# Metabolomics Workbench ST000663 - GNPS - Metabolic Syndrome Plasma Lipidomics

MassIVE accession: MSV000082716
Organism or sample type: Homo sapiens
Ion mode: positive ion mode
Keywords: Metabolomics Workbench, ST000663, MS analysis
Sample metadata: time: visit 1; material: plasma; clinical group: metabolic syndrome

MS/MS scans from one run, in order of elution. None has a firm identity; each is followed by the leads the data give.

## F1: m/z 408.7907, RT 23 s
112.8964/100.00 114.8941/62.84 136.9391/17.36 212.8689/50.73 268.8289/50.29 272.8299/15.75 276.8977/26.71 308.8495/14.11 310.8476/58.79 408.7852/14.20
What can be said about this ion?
Likely inorganic or metal-containing ion. Confidence 0.65.

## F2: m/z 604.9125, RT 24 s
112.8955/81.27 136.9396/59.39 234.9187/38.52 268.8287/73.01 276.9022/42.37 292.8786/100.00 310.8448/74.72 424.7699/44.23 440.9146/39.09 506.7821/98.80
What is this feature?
Likely inorganic or metal-containing ion. Confidence 0.80.

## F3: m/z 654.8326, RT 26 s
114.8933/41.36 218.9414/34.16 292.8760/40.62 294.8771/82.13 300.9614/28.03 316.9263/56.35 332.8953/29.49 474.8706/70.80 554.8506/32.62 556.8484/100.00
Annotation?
Likely inorganic or metal-containing ion. Confidence 0.65.
